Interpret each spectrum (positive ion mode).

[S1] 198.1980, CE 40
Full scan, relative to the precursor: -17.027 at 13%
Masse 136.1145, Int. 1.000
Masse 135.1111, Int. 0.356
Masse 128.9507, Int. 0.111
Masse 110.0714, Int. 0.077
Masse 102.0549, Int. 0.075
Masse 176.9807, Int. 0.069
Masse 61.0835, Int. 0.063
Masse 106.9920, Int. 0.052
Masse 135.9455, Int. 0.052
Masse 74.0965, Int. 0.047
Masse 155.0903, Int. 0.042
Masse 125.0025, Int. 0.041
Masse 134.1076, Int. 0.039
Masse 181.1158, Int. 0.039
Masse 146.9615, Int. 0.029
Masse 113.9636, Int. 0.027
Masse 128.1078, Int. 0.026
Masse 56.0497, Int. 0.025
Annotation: Formula: undetermined. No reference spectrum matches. Retention time: 297 s.

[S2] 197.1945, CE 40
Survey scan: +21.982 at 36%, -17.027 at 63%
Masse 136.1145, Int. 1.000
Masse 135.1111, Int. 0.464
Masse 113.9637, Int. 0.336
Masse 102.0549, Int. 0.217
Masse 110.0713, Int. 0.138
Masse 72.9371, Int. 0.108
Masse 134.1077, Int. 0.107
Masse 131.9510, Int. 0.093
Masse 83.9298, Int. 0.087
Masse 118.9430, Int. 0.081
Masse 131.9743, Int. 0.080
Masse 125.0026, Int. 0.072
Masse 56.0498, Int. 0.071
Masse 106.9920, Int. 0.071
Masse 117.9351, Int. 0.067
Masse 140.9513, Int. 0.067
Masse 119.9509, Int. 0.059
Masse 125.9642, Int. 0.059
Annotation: Formula: undetermined. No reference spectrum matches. Retention time: 297 s.

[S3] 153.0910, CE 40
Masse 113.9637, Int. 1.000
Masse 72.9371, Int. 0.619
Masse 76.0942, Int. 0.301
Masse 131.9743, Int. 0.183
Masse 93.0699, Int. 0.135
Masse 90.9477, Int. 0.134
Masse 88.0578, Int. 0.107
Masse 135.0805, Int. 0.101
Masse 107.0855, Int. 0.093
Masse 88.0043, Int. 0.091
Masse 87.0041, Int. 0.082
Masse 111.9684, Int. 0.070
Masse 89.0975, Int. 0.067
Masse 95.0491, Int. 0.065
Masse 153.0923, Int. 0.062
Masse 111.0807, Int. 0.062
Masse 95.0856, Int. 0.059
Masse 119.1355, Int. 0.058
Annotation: Tentative composition C9H13O2+. The call may need more than this one scan. Much of the strong signal is not assigned to this ion. The spectrum may be mixed. Retention time: 297 s.

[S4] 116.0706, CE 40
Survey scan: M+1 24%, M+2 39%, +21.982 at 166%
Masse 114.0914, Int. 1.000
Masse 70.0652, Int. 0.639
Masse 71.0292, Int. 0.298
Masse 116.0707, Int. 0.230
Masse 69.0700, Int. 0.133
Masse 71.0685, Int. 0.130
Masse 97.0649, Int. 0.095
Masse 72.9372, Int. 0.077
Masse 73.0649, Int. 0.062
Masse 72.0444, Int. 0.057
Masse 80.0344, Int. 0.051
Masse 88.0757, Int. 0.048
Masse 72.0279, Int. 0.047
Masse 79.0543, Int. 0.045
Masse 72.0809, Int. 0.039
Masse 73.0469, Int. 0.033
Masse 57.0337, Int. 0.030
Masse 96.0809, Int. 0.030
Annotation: Neutral losses: CH2O2 to 70.0652. Low-mass fragments fit 73.0649 C4H9O+, 72.0444 C3H6NO+, 70.0652 C4H8N+, 69.0700 C5H9+. Formula: undetermined. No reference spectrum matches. Retention time: 297 s.

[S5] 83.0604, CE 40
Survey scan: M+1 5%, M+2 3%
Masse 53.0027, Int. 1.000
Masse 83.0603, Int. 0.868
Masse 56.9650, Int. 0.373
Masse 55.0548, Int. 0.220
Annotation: Ion C4H7N2+, likely [M+H]+ of C4H6N2; structure open. Much of the strong signal is not assigned to this ion. Retention time: 298 s.

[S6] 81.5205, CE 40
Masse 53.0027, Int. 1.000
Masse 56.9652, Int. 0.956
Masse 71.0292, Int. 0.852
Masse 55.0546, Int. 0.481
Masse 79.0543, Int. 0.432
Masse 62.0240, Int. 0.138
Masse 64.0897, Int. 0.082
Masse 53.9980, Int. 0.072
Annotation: Formula: undetermined. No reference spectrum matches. Retention time: 298 s.

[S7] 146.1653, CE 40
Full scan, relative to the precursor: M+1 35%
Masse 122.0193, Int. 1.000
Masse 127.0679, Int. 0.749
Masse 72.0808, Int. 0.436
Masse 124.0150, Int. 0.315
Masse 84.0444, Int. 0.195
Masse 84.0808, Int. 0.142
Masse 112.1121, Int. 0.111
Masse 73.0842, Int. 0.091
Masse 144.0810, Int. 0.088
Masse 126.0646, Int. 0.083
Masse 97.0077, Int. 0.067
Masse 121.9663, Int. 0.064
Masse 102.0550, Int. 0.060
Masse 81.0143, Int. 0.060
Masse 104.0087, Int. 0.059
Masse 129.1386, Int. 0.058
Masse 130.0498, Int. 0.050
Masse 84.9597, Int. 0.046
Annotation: Low-mass fragments fit 129.1386 C7H17N2+, 72.0808 C4H10N+. Formula: undetermined. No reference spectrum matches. Retention time: 299 s.

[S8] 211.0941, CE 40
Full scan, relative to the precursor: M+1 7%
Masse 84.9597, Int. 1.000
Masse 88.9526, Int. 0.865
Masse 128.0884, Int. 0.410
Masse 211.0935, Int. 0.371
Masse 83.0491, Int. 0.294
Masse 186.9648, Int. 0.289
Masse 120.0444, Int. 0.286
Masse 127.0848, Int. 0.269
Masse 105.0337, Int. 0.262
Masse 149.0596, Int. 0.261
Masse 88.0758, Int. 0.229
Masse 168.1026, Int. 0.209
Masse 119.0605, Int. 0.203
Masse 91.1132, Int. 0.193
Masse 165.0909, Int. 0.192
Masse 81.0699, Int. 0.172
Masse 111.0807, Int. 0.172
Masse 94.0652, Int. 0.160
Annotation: Low-mass fragments fit 119.0605 C7H7N2+, 111.0807 C7H11O+, 94.0652 C6H8N+, 88.0758 C4H10NO+, 83.0491 C5H7O+, 81.0699 C6H9+. Formula: undetermined. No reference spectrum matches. Retention time: 299 s.

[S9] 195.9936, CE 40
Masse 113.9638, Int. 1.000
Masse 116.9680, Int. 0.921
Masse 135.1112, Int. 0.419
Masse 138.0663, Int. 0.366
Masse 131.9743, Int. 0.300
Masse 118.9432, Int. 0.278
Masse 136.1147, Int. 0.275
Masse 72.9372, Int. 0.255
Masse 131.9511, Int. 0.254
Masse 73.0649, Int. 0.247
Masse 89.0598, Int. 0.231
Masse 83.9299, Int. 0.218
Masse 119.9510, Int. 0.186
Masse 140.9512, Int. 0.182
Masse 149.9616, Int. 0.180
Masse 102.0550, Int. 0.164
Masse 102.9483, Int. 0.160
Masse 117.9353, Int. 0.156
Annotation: Reads as inorganic or metal-containing ion. Retention time: 299 s.

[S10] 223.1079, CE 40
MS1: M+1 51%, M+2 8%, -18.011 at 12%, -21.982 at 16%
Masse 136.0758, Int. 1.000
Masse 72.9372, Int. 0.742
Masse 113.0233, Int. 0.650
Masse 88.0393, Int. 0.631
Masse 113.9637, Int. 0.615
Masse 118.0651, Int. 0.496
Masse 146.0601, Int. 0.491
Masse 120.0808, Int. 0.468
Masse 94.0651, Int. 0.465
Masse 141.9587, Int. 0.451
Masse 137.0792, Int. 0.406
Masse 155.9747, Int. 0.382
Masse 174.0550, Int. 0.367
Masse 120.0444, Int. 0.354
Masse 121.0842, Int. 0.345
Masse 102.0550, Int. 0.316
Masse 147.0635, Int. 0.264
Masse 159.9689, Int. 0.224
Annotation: Neutral losses: C5H7NO3 to 94.0651. Low-mass fragments fit 136.0758 C8H10NO+, 120.0808 C8H10N+, 118.0651 C8H8N+, 113.0233 C5H5O3+, 102.0550 C4H8NO2+, 94.0651 C6H8N+, 88.0393 C3H6NO2+. Formula: undetermined. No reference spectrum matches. Retention time: 299 s.

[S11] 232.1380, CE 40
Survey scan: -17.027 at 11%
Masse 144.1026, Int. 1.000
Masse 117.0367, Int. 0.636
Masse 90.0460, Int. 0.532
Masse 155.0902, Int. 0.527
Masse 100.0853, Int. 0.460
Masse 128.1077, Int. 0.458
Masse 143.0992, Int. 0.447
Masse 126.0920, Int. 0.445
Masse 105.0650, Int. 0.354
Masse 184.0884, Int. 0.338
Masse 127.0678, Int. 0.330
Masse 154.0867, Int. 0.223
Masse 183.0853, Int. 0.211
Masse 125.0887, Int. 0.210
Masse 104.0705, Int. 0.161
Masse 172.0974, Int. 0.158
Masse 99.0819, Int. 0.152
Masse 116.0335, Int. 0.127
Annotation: Low-mass fragments fit 104.0705 C4H10NO2+. Formula: undetermined. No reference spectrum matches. Retention time: 299 s.

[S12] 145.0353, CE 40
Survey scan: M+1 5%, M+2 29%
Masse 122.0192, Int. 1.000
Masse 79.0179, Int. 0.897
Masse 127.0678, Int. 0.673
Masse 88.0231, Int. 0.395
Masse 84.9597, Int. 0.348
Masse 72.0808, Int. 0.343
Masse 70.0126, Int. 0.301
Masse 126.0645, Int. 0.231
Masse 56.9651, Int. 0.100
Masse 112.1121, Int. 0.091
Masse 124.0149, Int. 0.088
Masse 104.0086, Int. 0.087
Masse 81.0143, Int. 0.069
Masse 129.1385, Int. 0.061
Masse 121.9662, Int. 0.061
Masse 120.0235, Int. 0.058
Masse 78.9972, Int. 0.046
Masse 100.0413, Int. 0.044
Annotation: Low-mass fragments fit 79.0179 C5H3O+. Formula: undetermined. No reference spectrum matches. Retention time: 300 s.

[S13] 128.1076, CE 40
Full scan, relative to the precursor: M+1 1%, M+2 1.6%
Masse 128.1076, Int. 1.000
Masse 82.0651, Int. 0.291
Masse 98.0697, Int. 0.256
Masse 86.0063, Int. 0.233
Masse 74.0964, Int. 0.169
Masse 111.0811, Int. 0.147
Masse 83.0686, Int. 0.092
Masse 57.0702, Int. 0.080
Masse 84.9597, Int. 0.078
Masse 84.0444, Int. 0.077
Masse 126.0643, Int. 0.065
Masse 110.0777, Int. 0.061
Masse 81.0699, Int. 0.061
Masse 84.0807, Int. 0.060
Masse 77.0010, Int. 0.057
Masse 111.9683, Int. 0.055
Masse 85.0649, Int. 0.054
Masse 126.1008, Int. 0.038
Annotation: Neutral losses: NH3 to 111.0811, C2H6O to 82.0651. Low-mass fragments fit 85.0649 C5H9O+, 84.0807 C5H10N+, 84.0444 C4H6NO+, 82.0651 C5H8N+, 81.0699 C6H9+, 74.0964 C4H12N+, 57.0702 C4H9+. Formula: undetermined. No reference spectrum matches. Retention time: 300 s.

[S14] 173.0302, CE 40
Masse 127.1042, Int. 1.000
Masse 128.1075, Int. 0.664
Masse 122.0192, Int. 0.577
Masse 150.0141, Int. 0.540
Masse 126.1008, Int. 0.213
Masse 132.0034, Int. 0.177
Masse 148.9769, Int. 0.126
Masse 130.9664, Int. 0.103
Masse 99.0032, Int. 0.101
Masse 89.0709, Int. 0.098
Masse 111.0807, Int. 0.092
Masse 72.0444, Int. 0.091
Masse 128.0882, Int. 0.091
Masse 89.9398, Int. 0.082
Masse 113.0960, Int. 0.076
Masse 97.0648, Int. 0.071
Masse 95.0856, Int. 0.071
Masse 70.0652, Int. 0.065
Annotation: Formula: undetermined. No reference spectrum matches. The spectrum may be mixed. Retention time: 301 s.

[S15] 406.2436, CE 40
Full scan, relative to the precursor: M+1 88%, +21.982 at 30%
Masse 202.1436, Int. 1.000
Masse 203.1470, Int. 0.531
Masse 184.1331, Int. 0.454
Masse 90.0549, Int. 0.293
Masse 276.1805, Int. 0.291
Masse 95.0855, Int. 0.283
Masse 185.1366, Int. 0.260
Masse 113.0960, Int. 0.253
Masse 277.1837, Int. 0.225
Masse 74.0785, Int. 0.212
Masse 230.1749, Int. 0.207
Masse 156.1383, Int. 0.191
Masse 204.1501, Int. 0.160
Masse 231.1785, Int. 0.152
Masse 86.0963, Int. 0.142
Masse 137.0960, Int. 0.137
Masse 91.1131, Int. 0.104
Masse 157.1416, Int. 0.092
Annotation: Low-mass fragments fit 156.1383 C9H18NO+, 137.0960 C9H13O+, 113.0960 C7H13O+, 95.0855 C7H11+, 90.0549 C3H8NO2+, 86.0963 C5H12N+. Formula: undetermined. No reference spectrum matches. Retention time: 301 s.

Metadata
Source: Caenorhabditis elegans
Method: positive mode
Treatment: heat shock
Extract: Unfractionated
Data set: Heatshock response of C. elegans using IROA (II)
